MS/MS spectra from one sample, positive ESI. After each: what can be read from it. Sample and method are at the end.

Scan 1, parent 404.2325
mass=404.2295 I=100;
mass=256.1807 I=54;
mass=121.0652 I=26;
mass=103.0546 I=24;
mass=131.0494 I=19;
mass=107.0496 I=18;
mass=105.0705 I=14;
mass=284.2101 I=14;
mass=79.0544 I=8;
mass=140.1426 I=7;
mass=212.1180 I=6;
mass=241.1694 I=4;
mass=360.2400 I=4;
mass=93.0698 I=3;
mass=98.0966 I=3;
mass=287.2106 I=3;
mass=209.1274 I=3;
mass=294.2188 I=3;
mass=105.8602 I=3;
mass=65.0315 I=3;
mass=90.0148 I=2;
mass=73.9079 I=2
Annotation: By mass alone: 121.0652 C8H9O+, 107.0496 C7H7O+, 105.0705 C8H9+, 103.0546 C8H7+, 98.0966 C6H12N+, 93.0698 C7H9+, 79.0544 C6H7+. Eluted at 3.0 min.

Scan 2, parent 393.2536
mass=393.2531 I=100 ann=C25H33N2O2+ (precursor);
mass=121.0650 I=78 ann=C8H9O+;
mass=273.1957 I=55;
mass=273.1593 I=36;
mass=105.0703 I=20 ann=C8H9+;
mass=149.1069 I=14 ann=C9H13N2+;
mass=125.1075 I=7 ann=C7H13N2+;
mass=93.0705 I=5 ann=C7H9+;
mass=103.0547 I=5 ann=C8H7+;
mass=111.0441 I=4 ann=C6H7O2+;
mass=303.3168 I=3;
mass=137.1074 I=3;
mass=202.8632 I=2;
mass=106.0731 I=2;
mass=136.0609 I=2
Annotation: Ion C25H33N2O2+, likely [M+H]+ of C25H32N2O2; structure open. (p = 0.83). Eluted at 3.0 min.

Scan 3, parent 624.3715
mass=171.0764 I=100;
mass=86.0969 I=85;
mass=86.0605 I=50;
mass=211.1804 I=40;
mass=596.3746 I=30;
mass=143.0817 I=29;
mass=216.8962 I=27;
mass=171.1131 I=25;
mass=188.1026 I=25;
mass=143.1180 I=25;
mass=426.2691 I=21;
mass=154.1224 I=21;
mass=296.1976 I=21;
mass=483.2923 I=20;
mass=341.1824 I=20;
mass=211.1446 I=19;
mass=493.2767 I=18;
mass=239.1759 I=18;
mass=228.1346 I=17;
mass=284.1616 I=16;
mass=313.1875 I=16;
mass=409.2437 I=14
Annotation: By mass alone: 171.1131 C8H15N2O2+, 171.0764 C7H11N2O3+, 143.1180 C7H15N2O+, 143.0817 C6H11N2O2+, 86.0969 C5H12N+, 86.0605 C4H8NO+. Eluted at 3.0 min.

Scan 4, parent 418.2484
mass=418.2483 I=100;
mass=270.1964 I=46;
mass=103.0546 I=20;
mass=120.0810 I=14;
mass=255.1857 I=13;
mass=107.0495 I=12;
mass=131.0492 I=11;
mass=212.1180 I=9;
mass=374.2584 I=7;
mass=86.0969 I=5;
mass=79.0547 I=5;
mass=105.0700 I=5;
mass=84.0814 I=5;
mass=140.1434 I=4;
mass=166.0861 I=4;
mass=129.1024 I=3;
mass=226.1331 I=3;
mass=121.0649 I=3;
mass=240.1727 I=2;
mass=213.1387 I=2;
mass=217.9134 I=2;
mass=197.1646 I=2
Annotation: By mass alone: 140.1434 C9H18N+, 129.1024 C6H13N2O+, 121.0649 C8H9O+, 120.0810 C8H10N+, 107.0495 C7H7O+, 105.0700 C8H9+, 103.0546 C8H7+, 86.0969 C5H12N+, 84.0814 C5H10N+, 79.0547 C6H7+. Eluted at 3.0 min.

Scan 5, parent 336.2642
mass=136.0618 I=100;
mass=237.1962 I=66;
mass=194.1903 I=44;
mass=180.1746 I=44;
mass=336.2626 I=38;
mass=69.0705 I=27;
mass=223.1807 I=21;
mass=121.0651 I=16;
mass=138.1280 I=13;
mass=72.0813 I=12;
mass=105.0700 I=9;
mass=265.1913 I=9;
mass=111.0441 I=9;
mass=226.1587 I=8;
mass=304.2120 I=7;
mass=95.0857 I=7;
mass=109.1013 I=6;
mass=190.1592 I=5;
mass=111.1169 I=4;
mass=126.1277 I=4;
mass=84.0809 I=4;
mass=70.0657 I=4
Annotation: By mass alone: 138.1280 C9H16N+, 136.0618 C5H6N5+, 121.0651 C8H9O+, 111.0441 C6H7O2+, 109.1013 C8H13+, 105.0700 C8H9+, 95.0857 C7H11+, 72.0813 C4H10N+, 69.0705 C5H9+. Eluted at 3.1 min.

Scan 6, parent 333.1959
mass=333.1969 I=100 ann=C22H25N2O+ (precursor);
mass=105.0702 I=66 ann=C8H9+;
mass=184.1120 I=29 ann=C13H14N+;
mass=172.1122 I=10 ann=C12H14N+;
mass=81.0341 I=9 ann=C5H5O+;
mass=121.0650 I=7 ann=C8H9O+;
mass=302.1622 I=7;
mass=223.2172 I=4;
mass=287.1506 I=4;
mass=303.3239 I=3;
mass=185.1156 I=3;
mass=91.0549 I=3 ann=C7H7+;
mass=211.1231 I=3 ann=C14H15N2+;
mass=219.0872 I=2;
mass=103.0543 I=2;
mass=121.0754 I=2;
mass=80.0498 I=2;
mass=202.1239 I=2;
mass=111.0443 I=2;
mass=107.0499 I=1;
mass=79.0549 I=1;
mass=303.1855 I=1
Annotation: Best ion formula, uncertain: C22H25N2O+. (p = 0.68). Eluted at 3.1 min.

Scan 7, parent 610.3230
mass=195.1492 I=100 ann=C11H19N2O+;
mass=223.1449 I=25 ann=C12H19N2O2+;
mass=219.0703 I=23;
mass=120.0812 I=22 ann=C8H10N+;
mass=70.0659 I=8 ann=C4H8N+;
mass=166.0870 I=6 ann=C9H12NO2+;
mass=51.0506 I=5;
mass=60.0117 I=5
Annotation: Best ion formula, uncertain: C32H44N5O7+. Another ion of the same compound would help confirm this. (p = 0.72). Eluted at 3.1 min.

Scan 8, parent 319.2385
mass=209.2012 I=100 ann=C13H25N2+;
mass=111.0444 I=57 ann=C6H7O2+;
mass=319.2341 I=29;
mass=83.0497 I=17 ann=C5H7O+;
mass=195.0283 I=12;
mass=164.0929 I=11;
mass=105.0701 I=9 ann=C8H9+;
mass=136.0618 I=8;
mass=121.0649 I=7 ann=C8H9O+;
mass=303.3187 I=5;
mass=55.0549 I=4 ann=C4H7+;
mass=219.1418 I=4;
mass=165.0961 I=3;
mass=137.0583 I=2;
mass=85.0221 I=2;
mass=152.1993 I=2
Annotation: Best ion formula, uncertain: C19H31N2O2+. Another ion of the same compound would help confirm this. (p = 0.53). Eluted at 3.1 min.

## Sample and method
Organism: Staphylococcus
Instrument: Q Exactive HF
Preparation in this study: Butanol extraction of culture supernatant; LC-MS/MS on Q Exactive HF.
Run details: medium: BHI
Project: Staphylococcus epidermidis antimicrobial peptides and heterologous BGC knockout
Keywords: Antimicrobial Peptides, Non-targeted Metabolomics
